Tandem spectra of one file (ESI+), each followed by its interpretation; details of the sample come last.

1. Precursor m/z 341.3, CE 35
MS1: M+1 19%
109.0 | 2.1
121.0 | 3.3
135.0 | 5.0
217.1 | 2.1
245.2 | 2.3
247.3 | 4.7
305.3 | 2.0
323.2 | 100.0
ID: Best ion formula, uncertain: C23H33O2+. The call may need more than this one scan. It comes off at 4944 s.

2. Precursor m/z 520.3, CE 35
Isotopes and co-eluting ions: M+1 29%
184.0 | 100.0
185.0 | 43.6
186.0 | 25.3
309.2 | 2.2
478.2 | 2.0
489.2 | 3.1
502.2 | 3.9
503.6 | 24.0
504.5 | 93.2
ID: Best ion formula, uncertain: C26H51NO7P+. The call may need more than this one scan. It comes off at 4952 s.

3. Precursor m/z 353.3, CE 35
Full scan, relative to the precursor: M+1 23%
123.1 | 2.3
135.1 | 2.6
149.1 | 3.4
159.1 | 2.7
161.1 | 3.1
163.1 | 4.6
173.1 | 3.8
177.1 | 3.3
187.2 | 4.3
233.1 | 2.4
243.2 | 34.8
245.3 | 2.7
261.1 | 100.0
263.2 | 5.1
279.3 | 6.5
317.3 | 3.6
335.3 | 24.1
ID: Best ion formula, uncertain: C21H37O4+. The call may need more than this one scan. It comes off at 4936 s.

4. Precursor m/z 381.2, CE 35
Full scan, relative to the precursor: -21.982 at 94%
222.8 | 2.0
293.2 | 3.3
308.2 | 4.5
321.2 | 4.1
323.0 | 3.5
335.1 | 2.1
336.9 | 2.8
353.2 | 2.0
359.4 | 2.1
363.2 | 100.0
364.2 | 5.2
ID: Best ion formula, uncertain: C25H33O3+. The call may need more than this one scan. It comes off at 4956 s.

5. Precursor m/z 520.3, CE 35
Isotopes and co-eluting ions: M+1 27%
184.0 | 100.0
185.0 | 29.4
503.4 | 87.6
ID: Best ion formula, uncertain: C26H51NO7P+. The call may need more than this one scan. It comes off at 4964 s.

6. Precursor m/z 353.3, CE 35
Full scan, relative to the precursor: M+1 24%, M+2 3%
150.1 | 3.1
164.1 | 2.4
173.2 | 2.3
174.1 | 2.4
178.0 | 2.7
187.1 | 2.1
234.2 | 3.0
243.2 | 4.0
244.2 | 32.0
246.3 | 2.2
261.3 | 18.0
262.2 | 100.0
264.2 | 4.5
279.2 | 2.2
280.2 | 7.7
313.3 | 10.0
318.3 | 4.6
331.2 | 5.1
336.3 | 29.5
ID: Best ion formula, uncertain: C21H37O4+. The call may need more than this one scan. It comes off at 4923 s.

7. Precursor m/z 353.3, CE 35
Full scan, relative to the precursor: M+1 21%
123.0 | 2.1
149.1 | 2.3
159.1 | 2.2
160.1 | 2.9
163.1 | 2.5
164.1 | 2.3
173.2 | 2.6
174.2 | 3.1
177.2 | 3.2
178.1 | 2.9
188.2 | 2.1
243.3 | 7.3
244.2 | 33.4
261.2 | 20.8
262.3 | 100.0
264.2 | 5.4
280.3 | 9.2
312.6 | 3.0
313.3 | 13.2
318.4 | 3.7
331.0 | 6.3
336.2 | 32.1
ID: Best ion formula, uncertain: C21H37O4+. The call may need more than this one scan. It comes off at 4919 s.

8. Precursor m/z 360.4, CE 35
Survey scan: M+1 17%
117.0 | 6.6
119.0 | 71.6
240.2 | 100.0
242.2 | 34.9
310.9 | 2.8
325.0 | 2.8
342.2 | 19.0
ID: Best ion formula, uncertain: C25H46N+. The call may need more than this one scan. It comes off at 4960 s.

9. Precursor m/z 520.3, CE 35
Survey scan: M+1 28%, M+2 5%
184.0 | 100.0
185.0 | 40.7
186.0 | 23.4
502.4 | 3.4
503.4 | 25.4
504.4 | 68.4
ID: Best ion formula, uncertain: C26H51NO7P+. The call may need more than this one scan. It comes off at 4918 s.

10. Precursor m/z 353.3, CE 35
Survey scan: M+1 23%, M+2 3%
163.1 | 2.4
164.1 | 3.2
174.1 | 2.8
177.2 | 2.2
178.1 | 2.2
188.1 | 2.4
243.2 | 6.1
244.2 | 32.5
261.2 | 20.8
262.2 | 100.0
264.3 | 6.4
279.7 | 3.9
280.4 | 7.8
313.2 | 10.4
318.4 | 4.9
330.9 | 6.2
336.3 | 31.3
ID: Best ion formula, uncertain: C21H37O4+. The call may need more than this one scan. It comes off at 4926 s.

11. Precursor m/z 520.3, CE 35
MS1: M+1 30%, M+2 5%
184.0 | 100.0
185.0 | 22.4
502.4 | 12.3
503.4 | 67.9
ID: Best ion formula, uncertain: C26H51NO7P+. The call may need more than this one scan. It comes off at 4939 s.

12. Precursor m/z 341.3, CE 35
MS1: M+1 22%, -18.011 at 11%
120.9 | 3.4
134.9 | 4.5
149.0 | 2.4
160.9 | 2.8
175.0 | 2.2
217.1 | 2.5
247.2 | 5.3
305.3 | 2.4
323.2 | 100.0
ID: Best ion formula, uncertain: C23H33O2+. The call may need more than this one scan. It comes off at 4947 s.

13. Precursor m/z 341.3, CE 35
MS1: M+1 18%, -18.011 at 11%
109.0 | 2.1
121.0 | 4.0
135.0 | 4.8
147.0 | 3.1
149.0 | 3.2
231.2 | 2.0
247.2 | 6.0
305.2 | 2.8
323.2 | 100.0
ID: Best ion formula, uncertain: C23H33O2+. The call may need more than this one scan. It comes off at 4976 s.

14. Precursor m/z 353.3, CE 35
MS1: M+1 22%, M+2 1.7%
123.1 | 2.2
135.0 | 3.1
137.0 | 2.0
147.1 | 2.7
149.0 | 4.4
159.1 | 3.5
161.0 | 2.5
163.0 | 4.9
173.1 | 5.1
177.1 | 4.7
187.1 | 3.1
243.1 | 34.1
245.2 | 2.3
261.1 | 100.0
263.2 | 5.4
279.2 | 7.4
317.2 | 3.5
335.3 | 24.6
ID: Best ion formula, uncertain: C21H37O4+. The call may need more than this one scan. It comes off at 4940 s.

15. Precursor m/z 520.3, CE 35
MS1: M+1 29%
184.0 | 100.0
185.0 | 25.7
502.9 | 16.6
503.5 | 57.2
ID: Best ion formula, uncertain: C26H51NO7P+. The call may need more than this one scan. It comes off at 4943 s.

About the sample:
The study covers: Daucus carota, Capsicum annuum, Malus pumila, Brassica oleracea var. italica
Acquired on: LTQ-FT (Thermo Fisher Scientific)
Run details: isolate: KDRI2022_SE62_KP009; organism: Capsicum annuum; tissue: fruit
Dataset: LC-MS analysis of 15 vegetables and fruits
